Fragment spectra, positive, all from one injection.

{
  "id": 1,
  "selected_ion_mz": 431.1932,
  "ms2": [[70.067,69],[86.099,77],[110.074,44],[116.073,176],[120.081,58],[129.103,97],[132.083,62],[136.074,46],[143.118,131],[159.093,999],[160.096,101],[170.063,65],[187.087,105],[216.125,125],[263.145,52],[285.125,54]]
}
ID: Ion formula probably C20H31O10+. Another ion of the same compound would help confirm this. Some main peaks are unassigned, so the spectrum may be mixed. Retention time: 3.9 min.

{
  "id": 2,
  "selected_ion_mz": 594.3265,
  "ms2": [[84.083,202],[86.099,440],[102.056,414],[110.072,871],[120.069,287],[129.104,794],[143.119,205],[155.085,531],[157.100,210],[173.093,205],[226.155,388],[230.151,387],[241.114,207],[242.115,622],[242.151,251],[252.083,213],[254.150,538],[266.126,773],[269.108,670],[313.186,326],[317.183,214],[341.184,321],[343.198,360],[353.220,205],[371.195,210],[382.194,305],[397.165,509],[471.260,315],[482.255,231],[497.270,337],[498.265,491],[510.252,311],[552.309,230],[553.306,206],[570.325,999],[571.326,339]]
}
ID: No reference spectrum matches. No formula scored well. Low-mass fragments fit 173.093 C7H13N2O3+, 143.119 C7H15N2O+, 129.104 C6H13N2O+, 102.056 C4H8NO2+. Retention time: 4.2 min.

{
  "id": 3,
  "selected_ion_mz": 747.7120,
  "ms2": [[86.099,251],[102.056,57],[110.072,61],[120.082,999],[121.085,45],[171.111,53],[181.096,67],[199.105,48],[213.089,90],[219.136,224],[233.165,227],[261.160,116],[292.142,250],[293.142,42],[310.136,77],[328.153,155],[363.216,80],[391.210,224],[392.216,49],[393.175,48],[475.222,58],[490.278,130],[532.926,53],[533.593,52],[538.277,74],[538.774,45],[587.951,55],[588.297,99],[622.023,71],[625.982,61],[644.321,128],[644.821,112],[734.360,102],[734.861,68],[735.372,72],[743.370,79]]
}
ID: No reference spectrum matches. No formula scored well. Low-mass fragments fit 120.082 C8H10N+, 110.072 C5H8N3+, 102.056 C4H8NO2+. Possible markers: 120.082 (phenylalanine immonium). Retention time: 4.4 min.

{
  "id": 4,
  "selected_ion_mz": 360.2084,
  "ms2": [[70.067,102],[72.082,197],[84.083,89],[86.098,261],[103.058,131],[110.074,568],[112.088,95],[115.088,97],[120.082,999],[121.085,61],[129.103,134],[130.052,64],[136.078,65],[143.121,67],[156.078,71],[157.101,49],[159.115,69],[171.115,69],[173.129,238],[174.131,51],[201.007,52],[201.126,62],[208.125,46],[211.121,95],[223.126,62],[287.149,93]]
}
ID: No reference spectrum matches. No formula scored well. Low-mass fragments fit 120.082 C8H10N+, 115.088 C5H11N2O+, 72.082 C4H10N+. Possible markers: 120.082 (phenylalanine immonium). Retention time: 3.7 min.

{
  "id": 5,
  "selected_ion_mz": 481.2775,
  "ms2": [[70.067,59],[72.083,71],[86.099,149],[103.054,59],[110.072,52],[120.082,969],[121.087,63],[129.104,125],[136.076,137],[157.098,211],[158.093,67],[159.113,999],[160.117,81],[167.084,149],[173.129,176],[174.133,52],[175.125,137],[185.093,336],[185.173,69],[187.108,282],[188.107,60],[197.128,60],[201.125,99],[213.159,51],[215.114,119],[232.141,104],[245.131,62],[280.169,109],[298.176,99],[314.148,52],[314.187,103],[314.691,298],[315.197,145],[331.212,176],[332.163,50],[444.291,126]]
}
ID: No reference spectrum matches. No formula scored well. Low-mass fragments fit 158.093 C6H12N3O2+, 129.104 C6H13N2O+, 120.082 C8H10N+. Possible markers: 120.082 (phenylalanine immonium). Retention time: 4.0 min.

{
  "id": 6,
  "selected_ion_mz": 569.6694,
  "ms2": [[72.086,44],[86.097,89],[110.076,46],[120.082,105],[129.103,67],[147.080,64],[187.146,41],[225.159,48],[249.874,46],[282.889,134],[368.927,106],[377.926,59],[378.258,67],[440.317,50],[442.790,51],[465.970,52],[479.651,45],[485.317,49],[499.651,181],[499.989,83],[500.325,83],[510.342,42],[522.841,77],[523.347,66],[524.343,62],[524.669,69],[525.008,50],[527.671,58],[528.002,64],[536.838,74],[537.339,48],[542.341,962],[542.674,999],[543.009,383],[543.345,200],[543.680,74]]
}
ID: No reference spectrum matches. No formula scored well. Low-mass fragments fit 120.082 C8H10N+, 86.097 C5H12N+. Retention time: 3.6 min.

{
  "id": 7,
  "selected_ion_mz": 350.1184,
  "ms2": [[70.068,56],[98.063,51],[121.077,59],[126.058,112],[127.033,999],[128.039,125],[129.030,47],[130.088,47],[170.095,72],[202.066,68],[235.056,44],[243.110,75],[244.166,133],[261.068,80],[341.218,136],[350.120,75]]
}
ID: Ion formula probably C16H20N3O4S+. Confidence 0.52. Retention time: 0.5 min.
Peak assignments: m/z 121.077 C7H9N2+ | m/z 127.033 C5H7N2S+ | m/z 129.030 C4H5N2O3+ | m/z 235.056 C11H11N2O2S+ | m/z 350.120 precursor

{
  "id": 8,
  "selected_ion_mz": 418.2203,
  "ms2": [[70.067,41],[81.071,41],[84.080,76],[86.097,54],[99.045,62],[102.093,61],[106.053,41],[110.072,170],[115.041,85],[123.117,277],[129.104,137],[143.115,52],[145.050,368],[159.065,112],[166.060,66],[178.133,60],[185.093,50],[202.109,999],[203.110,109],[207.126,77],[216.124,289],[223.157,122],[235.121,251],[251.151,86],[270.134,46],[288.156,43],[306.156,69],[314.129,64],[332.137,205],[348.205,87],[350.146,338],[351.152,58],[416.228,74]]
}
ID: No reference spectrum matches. No formula scored well. Low-mass fragments fit 129.104 C6H13N2O+, 102.093 C5H12NO+, 99.045 C5H7O2+, 86.097 C5H12N+. Retention time: 3.4 min.

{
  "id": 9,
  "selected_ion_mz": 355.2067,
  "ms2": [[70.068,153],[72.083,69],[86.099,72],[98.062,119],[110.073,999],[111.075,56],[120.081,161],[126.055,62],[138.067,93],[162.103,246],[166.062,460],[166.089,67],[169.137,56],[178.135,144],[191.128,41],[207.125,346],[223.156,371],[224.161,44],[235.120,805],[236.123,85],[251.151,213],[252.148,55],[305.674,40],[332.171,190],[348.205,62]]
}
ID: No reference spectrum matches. No formula scored well. Low-mass fragments fit 138.067 C6H8N3O+, 120.081 C8H10N+. Possible markers: 120.081 (phenylalanine immonium). Retention time: 3.8 min.

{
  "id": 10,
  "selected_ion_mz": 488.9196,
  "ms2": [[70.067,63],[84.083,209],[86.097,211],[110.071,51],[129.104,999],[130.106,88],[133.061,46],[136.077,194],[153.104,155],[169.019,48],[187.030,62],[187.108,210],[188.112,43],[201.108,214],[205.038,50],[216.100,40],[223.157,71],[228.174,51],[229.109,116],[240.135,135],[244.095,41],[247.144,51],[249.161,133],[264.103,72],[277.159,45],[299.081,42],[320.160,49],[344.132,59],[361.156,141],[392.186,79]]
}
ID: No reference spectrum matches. No formula scored well. Low-mass fragments fit 153.104 C8H13N2O+, 129.104 C6H13N2O+, 110.071 C5H8N3+, 86.097 C5H12N+. Possible markers: 86.097 (leucine or isoleucine immonium). Retention time: 3.6 min.

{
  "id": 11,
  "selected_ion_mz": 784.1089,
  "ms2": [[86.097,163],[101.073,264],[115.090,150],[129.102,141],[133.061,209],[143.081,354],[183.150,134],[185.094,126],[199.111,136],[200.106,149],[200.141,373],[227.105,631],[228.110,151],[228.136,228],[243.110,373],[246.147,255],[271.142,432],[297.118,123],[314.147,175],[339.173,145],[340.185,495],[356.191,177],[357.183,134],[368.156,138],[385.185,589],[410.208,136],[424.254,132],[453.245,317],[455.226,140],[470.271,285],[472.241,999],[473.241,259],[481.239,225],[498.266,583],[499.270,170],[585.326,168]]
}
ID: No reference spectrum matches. No formula scored well. Low-mass fragments fit 101.073 C4H9N2O+, 86.097 C5H12N+. Possible markers: 86.097 (leucine or isoleucine immonium). Retention time: 4.1 min.

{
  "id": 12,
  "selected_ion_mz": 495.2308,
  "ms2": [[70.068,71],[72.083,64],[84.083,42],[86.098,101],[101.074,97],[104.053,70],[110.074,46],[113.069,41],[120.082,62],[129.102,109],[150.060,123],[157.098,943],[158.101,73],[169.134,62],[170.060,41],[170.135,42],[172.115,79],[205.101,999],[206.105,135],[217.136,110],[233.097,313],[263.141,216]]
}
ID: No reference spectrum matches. No formula scored well. Low-mass fragments fit 157.098 C7H13N2O2+, 120.082 C8H10N+, 86.098 C5H12N+. Retention time: 3.7 min.

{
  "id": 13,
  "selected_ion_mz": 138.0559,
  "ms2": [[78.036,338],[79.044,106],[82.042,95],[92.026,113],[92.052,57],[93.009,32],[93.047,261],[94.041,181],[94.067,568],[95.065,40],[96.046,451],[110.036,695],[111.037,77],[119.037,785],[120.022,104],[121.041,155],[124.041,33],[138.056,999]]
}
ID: Ion formula C7H8NO2+; adduct and structure open. Likely class: Pyridines and derivatives. A better scan would help confirm this. Confidence 0.98. Retention time: 0.3 min.
Peak assignments: m/z 92.026 C6H4O+• | m/z 94.067 C6H8N+ (loss of CO2) | m/z 110.036 C6H6O2+• | m/z 119.037 C7H5NO+• | m/z 120.022 C7H4O2+• | m/z 124.041 C6H6NO2+ (loss of CH2) | m/z 138.056 precursor

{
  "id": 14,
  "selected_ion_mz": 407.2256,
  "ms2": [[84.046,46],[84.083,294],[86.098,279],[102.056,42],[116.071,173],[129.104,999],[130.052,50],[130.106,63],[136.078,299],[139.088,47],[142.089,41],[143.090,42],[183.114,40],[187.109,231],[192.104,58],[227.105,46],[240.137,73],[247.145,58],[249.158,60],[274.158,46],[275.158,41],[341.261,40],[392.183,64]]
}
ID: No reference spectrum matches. No formula scored well. Low-mass fragments fit 129.104 C6H13N2O+, 116.071 C5H10NO2+. Retention time: 3.5 min.

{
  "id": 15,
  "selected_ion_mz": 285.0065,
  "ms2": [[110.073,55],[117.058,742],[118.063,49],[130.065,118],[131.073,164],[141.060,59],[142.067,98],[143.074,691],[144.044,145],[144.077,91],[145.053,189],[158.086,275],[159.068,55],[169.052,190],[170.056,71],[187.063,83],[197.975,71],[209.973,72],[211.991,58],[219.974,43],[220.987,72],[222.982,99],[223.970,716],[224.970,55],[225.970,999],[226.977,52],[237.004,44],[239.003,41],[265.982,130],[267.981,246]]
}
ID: Likely metal adduct ion. Confidence 0.60. Retention time: 3.4 min.

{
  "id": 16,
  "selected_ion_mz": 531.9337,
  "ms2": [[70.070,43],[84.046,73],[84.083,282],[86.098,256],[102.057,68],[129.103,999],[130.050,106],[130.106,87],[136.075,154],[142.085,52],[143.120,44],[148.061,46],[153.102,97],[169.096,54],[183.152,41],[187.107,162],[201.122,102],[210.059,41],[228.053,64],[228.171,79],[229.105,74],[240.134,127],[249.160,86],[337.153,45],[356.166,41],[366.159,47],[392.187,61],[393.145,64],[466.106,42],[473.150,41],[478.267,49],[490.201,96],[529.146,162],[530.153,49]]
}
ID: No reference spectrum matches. No formula scored well. Low-mass fragments fit 130.050 C5H8NO3+, 129.103 C6H13N2O+. Retention time: 3.6 min.

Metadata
Source given for the study: food metagenome
MS platform: maXis
Material: food and beverage
Extract: ethanol
Method: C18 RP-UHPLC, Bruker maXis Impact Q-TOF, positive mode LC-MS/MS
Title: Global Foodomics dataset 3500
